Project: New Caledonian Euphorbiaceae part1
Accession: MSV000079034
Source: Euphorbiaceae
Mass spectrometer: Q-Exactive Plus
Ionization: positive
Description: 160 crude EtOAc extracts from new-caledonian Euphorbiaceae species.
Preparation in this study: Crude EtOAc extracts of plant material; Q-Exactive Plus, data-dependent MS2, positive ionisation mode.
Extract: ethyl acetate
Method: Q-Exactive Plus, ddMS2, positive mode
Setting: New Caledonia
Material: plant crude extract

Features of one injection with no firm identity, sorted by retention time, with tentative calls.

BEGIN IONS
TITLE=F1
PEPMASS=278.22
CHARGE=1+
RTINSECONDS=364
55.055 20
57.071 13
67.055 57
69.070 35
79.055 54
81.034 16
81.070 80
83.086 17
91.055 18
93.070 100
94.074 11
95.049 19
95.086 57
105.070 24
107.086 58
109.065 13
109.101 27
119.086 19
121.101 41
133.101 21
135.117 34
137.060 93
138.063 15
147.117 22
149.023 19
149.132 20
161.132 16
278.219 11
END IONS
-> Ion formula C18H29O2+; adduct and structure open. What was isolated is the M+1 isotope of that ion.

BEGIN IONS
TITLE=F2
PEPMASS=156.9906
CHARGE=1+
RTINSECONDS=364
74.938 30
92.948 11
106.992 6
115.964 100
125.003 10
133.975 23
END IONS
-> Likely inorganic or metal-containing ion.

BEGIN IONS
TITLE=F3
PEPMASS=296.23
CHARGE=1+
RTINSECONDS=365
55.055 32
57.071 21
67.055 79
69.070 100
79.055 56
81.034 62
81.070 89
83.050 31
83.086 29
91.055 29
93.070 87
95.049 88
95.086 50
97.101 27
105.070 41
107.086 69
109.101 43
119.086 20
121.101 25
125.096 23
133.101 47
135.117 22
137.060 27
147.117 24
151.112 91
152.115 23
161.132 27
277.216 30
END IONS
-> Tentatively the lipid FA 18:3;O (C18H30O3, [M+H]+). What was isolated is the M+1 isotope of that ion.

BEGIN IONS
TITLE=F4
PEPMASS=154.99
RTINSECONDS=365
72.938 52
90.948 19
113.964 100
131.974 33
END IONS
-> Likely inorganic or metal-containing ion.

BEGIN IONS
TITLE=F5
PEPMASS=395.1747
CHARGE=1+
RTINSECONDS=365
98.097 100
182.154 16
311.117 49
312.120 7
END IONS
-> By mass alone: 98.097 C6H12N+.

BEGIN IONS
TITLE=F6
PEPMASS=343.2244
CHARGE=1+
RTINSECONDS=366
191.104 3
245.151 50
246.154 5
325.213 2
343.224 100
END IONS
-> No annotation.

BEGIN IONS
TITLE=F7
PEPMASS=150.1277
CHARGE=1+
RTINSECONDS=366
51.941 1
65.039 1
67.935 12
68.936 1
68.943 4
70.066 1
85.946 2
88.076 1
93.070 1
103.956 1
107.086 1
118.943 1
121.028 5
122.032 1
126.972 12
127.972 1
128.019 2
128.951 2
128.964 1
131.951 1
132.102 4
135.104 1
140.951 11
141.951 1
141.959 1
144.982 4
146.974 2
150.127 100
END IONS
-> By mass alone: 107.086 C8H11+, 93.070 C7H9+, 70.066 C4H8N+, 65.039 C5H5+.

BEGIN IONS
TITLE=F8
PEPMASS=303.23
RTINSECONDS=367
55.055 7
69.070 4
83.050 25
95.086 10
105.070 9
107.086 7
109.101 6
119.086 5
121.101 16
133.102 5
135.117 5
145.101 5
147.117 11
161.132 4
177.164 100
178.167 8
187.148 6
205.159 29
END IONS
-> By mass alone: 109.101 C8H13+, 107.086 C8H11+, 95.086 C7H11+, 83.050 C5H7O+.
